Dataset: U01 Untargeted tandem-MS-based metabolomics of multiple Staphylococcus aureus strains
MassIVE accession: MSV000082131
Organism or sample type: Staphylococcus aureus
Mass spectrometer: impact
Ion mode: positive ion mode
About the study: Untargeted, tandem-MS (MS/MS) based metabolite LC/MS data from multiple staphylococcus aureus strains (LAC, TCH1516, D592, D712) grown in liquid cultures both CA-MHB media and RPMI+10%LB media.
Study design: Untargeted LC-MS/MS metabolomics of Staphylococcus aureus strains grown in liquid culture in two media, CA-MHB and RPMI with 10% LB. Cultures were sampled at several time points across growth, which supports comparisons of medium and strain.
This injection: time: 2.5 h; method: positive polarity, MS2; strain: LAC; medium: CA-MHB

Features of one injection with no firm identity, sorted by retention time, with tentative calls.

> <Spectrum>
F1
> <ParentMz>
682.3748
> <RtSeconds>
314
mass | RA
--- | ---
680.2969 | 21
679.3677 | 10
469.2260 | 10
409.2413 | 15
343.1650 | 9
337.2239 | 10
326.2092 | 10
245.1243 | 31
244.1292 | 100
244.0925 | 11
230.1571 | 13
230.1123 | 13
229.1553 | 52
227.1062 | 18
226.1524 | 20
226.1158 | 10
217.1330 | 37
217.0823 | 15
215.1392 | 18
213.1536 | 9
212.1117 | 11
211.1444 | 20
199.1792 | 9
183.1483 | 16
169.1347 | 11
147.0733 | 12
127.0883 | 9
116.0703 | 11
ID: Small ions: 116.0703 C5H10NO2+. Formula: undetermined. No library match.

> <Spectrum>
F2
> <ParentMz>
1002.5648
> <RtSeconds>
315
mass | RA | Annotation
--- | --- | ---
1002.5626 | 53 | C52H76N9O11+ (precursor)
791.4138 | 9 | 
790.4107 | 17 | 
774.4171 | 4 | 
629.3523 | 3 | 
628.3508 | 19 | 
627.3483 | 52 | 
621.3467 | 3 | 
620.3430 | 9 | 
592.3488 | 5 | 
530.2933 | 5 | 
473.2748 | 6 | 
408.1916 | 6 | 
399.2016 | 6 | 
388.1859 | 5 | 
385.2331 | 3 | 
384.2301 | 17 | 
383.2272 | 100 | 
380.1949 | 3 | 
376.2209 | 8 | 
286.1756 | 8 | 
261.1225 | 4 | 
245.1276 | 7 | C14H17N2O2+
230.1580 | 2 | 
229.1541 | 21 | C11H21N2O3+
217.1332 | 8 | C13H17N2O+
213.1588 | 7 | C11H21N2O2+
136.0756 | 3 | 
ID: Likely formula C52H75N9O11 ([M+H]+, ion C52H76N9O11+).

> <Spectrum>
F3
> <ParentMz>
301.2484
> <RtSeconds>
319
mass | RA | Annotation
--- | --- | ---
301.2513 | 10 | 
277.9490 | 5 | 
211.1116 | 6 | 
180.0390 | 7 | 
174.0486 | 7 | 
172.1665 | 8 | 
161.0665 | 9 | 
158.9256 | 5 | 
155.1397 | 11 | 
147.1103 | 22 | 
131.0863 | 7 | 
130.1090 | 9 | 
130.0854 | 100 | C6H12NO2+ loss of C10H21NO
129.8967 | 5 | 
129.1032 | 11 | 
113.0596 | 6 | C6H9O2+ loss of C10H24N2O
111.0910 | 5 | C6H11N2+ loss of C10H22O3
96.0855 | 5 | 
85.0820 | 10 | 
84.0806 | 61 | C5H10N+
ID: Tentatively Lys-C10:0, CCCCCCCCCC(=O)NC(CCCCN)C(=O)O (C16H32N2O3, [M+H]+). Likely class: Carboxylic acids and derivatives. A better scan would help confirm this.
Possible structures for C16H32N2O3 [M+H]+ (probability): Lys-C10:0, CCCCCCCCCC(=O)NC(CCCCN)C(=O)O: 61% | none of these: 39%

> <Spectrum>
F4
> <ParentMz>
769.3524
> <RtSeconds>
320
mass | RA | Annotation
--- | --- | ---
769.3544 | 100 | C39H50N6NaO9+ (precursor)
673.3021 | 3 | 
672.3008 | 9 | 
626.2907 | 4 | 
594.3209 | 3 | 
528.2911 | 5 | 
527.2872 | 3 | 
509.2370 | 3 | 
474.2743 | 3 | 
473.2772 | 9 | 
383.2297 | 5 | 
340.1633 | 6 | 
337.2219 | 3 | 
332.1586 | 3 | 
261.1267 | 3 | 
245.1183 | 5 | 
244.1297 | 5 | 
233.1245 | 4 | 
230.1134 | 12 | 
229.1572 | 12 | C16H21O+
227.1034 | 3 | 
226.1179 | 7 | 
217.1293 | 3 | 
211.1433 | 4 | 
197.1284 | 3 | 
183.1467 | 4 | 
155.0815 | 3 | 
116.0703 | 3 | C5H10NO2+
ID: Likely formula C39H50N6O9 ([M+Na]+, ion C39H50N6NaO9+). Another ion of the same compound would help confirm this.

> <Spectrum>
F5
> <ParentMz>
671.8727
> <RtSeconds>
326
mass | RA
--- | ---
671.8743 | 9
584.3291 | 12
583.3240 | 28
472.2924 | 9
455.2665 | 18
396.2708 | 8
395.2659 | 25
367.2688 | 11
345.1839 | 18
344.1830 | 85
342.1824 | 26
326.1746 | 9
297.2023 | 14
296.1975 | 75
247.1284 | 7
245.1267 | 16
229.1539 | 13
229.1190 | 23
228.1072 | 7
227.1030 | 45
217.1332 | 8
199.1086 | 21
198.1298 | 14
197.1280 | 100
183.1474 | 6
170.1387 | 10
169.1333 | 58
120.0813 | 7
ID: Small ions: 120.0813 C8H10N+. Formula: undetermined. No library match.

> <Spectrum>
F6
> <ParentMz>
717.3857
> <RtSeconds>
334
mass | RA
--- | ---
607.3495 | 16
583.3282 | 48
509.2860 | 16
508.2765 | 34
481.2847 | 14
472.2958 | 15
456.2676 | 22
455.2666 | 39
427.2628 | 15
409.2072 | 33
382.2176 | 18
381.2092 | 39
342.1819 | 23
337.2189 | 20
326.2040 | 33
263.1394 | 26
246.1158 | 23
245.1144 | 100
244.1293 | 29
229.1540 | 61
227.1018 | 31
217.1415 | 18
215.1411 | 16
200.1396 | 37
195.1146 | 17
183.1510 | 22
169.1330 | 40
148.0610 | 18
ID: Formula: undetermined. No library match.

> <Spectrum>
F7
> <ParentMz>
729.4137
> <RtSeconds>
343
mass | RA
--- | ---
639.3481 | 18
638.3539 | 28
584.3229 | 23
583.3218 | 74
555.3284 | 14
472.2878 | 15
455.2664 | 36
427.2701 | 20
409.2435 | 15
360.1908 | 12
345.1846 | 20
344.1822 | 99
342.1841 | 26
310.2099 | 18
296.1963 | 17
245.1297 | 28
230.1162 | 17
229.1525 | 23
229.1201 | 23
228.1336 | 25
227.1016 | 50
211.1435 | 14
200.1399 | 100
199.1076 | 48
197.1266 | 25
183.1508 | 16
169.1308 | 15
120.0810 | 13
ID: Small ions: 120.0810 C8H10N+. Formula: undetermined. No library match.

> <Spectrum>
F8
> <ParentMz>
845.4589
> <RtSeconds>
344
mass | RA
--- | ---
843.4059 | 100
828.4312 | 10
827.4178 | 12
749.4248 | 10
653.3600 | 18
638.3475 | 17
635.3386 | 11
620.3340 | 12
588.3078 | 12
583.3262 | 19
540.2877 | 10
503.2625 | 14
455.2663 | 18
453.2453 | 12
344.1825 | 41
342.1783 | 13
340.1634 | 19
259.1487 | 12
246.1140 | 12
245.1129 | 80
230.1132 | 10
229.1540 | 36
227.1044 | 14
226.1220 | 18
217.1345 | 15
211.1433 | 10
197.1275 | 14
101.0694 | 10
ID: Mass differences fit NH3 to 828.4312. Small ions: 101.0694 C4H9N2O+. Formula: undetermined. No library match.

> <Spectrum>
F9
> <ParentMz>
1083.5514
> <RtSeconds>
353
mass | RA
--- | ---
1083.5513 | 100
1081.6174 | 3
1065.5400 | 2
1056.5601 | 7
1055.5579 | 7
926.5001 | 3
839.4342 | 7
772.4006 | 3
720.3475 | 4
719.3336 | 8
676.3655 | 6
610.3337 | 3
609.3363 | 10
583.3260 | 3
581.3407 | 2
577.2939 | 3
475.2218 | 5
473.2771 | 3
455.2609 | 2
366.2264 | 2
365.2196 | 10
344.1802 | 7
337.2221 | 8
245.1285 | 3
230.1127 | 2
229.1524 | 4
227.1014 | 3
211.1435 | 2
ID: Mass differences fit H2O to 1065.5400, CO to 1055.5579. Formula: undetermined. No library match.

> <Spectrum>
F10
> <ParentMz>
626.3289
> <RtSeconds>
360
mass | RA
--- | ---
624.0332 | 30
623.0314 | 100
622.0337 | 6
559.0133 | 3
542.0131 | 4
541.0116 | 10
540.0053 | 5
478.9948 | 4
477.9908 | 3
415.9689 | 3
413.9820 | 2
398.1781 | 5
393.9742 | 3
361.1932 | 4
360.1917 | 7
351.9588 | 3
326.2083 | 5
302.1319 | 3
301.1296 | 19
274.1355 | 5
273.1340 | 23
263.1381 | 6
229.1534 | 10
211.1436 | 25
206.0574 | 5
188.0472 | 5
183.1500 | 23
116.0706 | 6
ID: Likely formula C31H43N7O7 ([M+H]+, ion C31H44N7O7+). Much of the strong signal is not assigned to this ion.

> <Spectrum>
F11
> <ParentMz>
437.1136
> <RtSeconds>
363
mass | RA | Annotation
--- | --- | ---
435.2676 | 6 | 
434.3341 | 7 | 
366.1346 | 7 | C21H20NO5+ loss of H2NNaS
337.1541 | 11 | C20H21N2O3+ loss of CHNaO2S
331.1351 | 9 | 
320.1070 | 5 | 
319.1026 | 15 | C17H16N2NaO3+ loss of C4H6O2S
293.1707 | 6 | 
291.1548 | 6 | 
280.0879 | 6 | 
279.0805 | 20 | 
278.0799 | 100 | 
275.1101 | 11 | C16H19O2S+ loss of C5H3N2NaO3
273.1006 | 16 | 
261.0974 | 8 | C15H14N2NaO+ loss of C6H8O4S
250.1137 | 8 | 
245.0600 | 6 | 
244.0536 | 7 | 
224.1008 | 5 | 
199.0766 | 29 | 
189.0005 | 5 | 
183.0255 | 6 | 
182.0251 | 27 | 
171.0404 | 27 | 
137.0927 | 6 | 
136.0738 | 9 | 
116.0692 | 6 | C5H10NO2+
95.0859 | 5 | C7H11+
ID: Tentatively nafcillin, CCOc1ccc2ccccc2c1C(O)=NC1C(=O)N2C1SC(C)(C)C2C(=O)O (C21H22N2O5S, [M+Na]+).
Possible structures for C21H22N2O5S [M+Na]+ (probability): nafcillin, CCOc1ccc2ccccc2c1C(O)=NC1C(=O)N2C1SC(C)(C)C2C(=O)O: 69% | CCOc1ccc2ccccc2c1NC(=O)C1C(=O)N2C1SC(C)(C)C2C(=O)O: 7% | none of these: 24%

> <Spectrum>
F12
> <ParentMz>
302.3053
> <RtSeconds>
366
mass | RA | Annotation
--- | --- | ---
302.3052 | 100 | C18H40NO2+ (precursor)
285.3015 | 4 | 
284.2945 | 25 | C18H38NO+ loss of H2O
258.2834 | 5 | 
240.2142 | 2 | 
226.1107 | 2 | 
215.0727 | 3 | 
154.1592 | 2 | C10H20N+ loss of C8H20O2
147.0779 | 2 | 
146.0599 | 2 | 
121.1034 | 2 | 
118.0911 | 2 | 
106.0889 | 7 | 
102.0837 | 2 | 
100.0743 | 2 | C5H10NO+
88.0761 | 5 | C4H10NO+
ID: Likely formula C18H39NO2 ([M+H]+, ion C18H40NO2+). A better scan would help confirm this.
Possible structures (probability): stearic acid, CCCCCCCCCCCCCCCCCC(=O)O as [M+NH4]+: 14% | 2,2'-(Tetradecylimino)diethanol, CCCCCCCCCCCCCCN(CCO)CCO as [M+H]+: 6% | none of these: 80%

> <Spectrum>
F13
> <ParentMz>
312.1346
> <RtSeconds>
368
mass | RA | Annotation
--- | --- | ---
312.1370 | 3 | 
268.2996 | 1 | 
267.1313 | 11 | 
266.1282 | 58 | C16H16N3O+ loss of CH2O2
266.0929 | 4 | 
265.1819 | 2 | 
249.1196 | 3 | 
248.1143 | 18 | 
235.0959 | 2 | 
214.0708 | 5 | 
213.0652 | 31 | C12H9N2O2+ loss of C5H9NO
213.0340 | 2 | 
209.1183 | 3 | 
195.0565 | 16 | 
194.0699 | 8 | C12H8N3+ loss of C5H10O3
193.0846 | 2 | 
191.1041 | 2 | 
187.0800 | 2 | 
186.0744 | 12 | 
186.0430 | 2 | 
185.0707 | 100 | C11H9N2O+ loss of C6H9NO2
181.0768 | 6 | 
169.0621 | 1 | 
168.0610 | 9 | 
167.0599 | 76 | C11H7N2+ loss of C6H11NO3
153.0544 | 2 | 
140.0484 | 6 | C10H6N+ loss of C7H12N2O3
91.0629 | 1 | 
ID: Tentatively CC(C)C(NC(=O)c1cc2c(cn1)[nH]c1ccccc12)C(=O)O (C17H17N3O3, [M+H]+).
Possible structures for C17H17N3O3 [M+H]+ (probability): CC(C)C(NC(=O)c1cc2c(cn1)[nH]c1ccccc12)C(=O)O: 58% | CC(C)C(NC(=O)c1nccc2c1[nH]c1ccccc12)C(=O)O (in silico): 5% | none of these: 37%

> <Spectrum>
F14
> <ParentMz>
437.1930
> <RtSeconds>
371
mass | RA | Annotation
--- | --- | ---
437.1941 | 100 | C24H30NaO6+ (precursor)
435.1351 | 1 | 
317.1980 | 1 | 
304.1211 | 3 | 
303.1211 | 13 | 
299.0929 | 1 | 
289.1028 | 1 | C14H18NaO5+ loss of C10H12O
260.0846 | 1 | 
259.0931 | 2 | 
231.1365 | 2 | C15H19O2+
201.0859 | 1 | C11H14NaO2+
195.0977 | 1 | C9H16NaO3+
183.1707 | 2 | 
180.1860 | 1 | 
166.0825 | 2 | 
159.1116 | 1 | 
135.0775 | 1 | C7H12NaO+
127.1213 | 2 | 
109.1043 | 2 | 
ID: Likely formula C24H30O6 ([M+Na]+, ion C24H30NaO6+). A better scan would help confirm this.
Possible structures for C24H30O6 [M+Na]+ (probability): Dimethyldibenzylidene sorbitol, Cc1ccc(C2OC3COC(c4ccc(C)c(C)c4)OC3C(C(O)CO)O2)cc1C: 21% | CCc1ccc(C2OC3COC(c4ccc(CC)cc4)OC3C(C(O)CO)O2)cc1: 5% | Cc1ccc(C2OC3COC(c4ccc(C)cc4C)OC3C(C(O)CO)O2)c(C)c1: 4% | Cc1ccc(C2OCC(C3OC(c4ccc(C)c(C)c4)OC3C(O)CO)O2)cc1C: 4% | none of these: 66%

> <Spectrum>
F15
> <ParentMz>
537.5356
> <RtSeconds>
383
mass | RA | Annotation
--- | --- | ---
537.5435 | 3 | 
520.5518 | 1 | 
371.2132 | 2 | 
360.0357 | 1 | 
355.0732 | 5 | 
327.3372 | 1 | 
300.3019 | 3 | 
299.3077 | 23 | 
299.0800 | 2 | 
284.2993 | 2 | 
283.2822 | 23 | 
283.2279 | 3 | 
282.3220 | 3 | 
282.2784 | 100 | C18H36NO+
281.2902 | 20 | 
281.2274 | 1 | 
277.0068 | 2 | 
254.2496 | 3 | 
249.1737 | 2 | 
247.1885 | 1 | 
225.0430 | 1 | 
210.1498 | 2 | 
119.0939 | 2 | 
89.0614 | 2 | 
ID: [M+H]+ of C34H68N2O2; a weak lead is N-[2-(hexadecanoylamino)ethyl]hexadecanamide, CCCCCCCCCCCCCCCC(=O)NCCNC(=O)CCCCCCCCCCCCCCC or something close to it. Likely class: Fatty Acyls. A better scan would help confirm this.
Possible structures for C34H68N2O2 [M+H]+ (probability): N-[2-(hexadecanoylamino)ethyl]hexadecanamide, CCCCCCCCCCCCCCCC(=O)NCCNC(=O)CCCCCCCCCCCCCCC: 59% | none of these: 41%

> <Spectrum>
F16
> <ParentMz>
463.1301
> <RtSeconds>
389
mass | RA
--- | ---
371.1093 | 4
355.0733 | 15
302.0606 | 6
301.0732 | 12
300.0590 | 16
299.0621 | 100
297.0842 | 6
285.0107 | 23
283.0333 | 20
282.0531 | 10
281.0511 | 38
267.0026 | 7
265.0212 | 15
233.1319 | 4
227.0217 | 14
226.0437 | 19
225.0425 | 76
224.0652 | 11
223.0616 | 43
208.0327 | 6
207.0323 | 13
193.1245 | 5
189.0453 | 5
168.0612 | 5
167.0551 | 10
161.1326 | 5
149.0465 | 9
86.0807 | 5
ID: Formula: undetermined. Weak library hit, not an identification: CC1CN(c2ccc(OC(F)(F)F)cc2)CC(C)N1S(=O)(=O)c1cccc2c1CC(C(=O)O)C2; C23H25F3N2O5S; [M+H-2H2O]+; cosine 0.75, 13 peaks.

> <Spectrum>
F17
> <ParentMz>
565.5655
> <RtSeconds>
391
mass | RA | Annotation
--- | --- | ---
565.5710 | 10 | 
563.4578 | 3 | 
393.2268 | 6 | 
387.2582 | 3 | 
338.1421 | 3 | 
328.3444 | 3 | 
327.3353 | 26 | C20H43N2O+
312.3101 | 5 | 
311.3116 | 28 | 
310.3125 | 100 | 
309.3271 | 12 | C20H41N2+
299.3044 | 19 | C18H39N2O+
283.2845 | 18 | 
282.2788 | 96 | C18H36NO+
282.2331 | 6 | 
281.2956 | 7 | C18H37N2+
279.1660 | 4 | 
209.1018 | 4 | 
182.1531 | 5 | C11H20NO+
167.0377 | 4 | 
129.0870 | 3 | 
118.0853 | 5 | C5H12NO2+
95.0837 | 7 | C7H11+
ID: Composition C36H73N2O2+; not identified further.

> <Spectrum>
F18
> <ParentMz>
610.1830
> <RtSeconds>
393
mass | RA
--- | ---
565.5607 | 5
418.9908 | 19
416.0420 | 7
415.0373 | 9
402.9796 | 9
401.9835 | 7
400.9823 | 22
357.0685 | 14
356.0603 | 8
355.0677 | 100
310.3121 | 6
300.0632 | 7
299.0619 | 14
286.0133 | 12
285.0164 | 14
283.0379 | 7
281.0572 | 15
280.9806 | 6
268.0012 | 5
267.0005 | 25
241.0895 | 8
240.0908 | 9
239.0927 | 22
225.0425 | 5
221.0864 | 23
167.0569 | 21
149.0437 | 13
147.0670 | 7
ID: Reads as siloxane background ion. A better scan would help confirm this.

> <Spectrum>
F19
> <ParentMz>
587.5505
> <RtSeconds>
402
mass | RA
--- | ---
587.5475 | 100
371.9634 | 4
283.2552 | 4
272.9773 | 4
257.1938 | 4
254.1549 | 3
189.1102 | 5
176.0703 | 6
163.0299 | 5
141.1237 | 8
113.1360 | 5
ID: Composition C36H72N2NaO2+; not identified further. Another ion of the same compound would help confirm this.
